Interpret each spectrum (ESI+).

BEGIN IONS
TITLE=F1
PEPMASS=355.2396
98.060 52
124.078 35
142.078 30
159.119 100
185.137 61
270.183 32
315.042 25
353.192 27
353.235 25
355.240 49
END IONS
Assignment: Best ion formula, uncertain: C22H31N2O2+. This scan alone may not settle the call. Much of the strong signal is not assigned to this ion. RT 219 s.

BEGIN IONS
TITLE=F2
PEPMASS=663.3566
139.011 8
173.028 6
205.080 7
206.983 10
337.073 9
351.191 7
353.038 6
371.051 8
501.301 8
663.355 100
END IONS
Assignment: The ion is C30H56NaO14+. Another ion of the same compound would help confirm this. RT 274 s.

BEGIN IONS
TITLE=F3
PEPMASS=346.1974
84.081 61 C5H10N+
86.097 100 C5H12N+
110.071 26
120.081 49 C8H10N+
129.102 57 C6H13N2O+
132.102 17 C6H14NO2+
187.108 51 C8H15N2O3+
201.125 18 C9H17N2O3+
215.104 58 C9H15N2O4+
247.132 45 C13H17N3O2+•
END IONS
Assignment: Ion C15H28N3O6+, likely [M+H]+ of C15H27N3O6; structure open. This scan alone may not settle the call. Confidence 0.93. RT 148 s.

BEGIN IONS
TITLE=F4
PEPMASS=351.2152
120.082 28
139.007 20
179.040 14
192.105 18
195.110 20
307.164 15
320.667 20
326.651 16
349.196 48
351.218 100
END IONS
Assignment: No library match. Formula: undetermined. Low-mass fragments fit 120.082 C8H10N+. Commonly read as 120.082 (phenylalanine immonium), though other structures fit. RT 190 s.

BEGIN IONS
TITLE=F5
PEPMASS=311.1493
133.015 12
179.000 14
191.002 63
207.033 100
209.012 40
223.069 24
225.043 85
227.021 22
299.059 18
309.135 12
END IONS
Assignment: Likely siloxane background ion. This scan alone may not settle the call. Confidence 0.88. RT 282 s.

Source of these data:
Sample origin: Eggerthella lenta
Mass spectrometer: maXis
Preparation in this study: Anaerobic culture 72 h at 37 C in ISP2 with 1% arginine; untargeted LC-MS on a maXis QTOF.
Strain: DSM11767
Method: maXis
Medium: ISP2 with 1% arginine
Setting: anaerobic, 37 C
Time: 72 h
Dataset: UCSF E lenta cultures of 30 isolates
Repository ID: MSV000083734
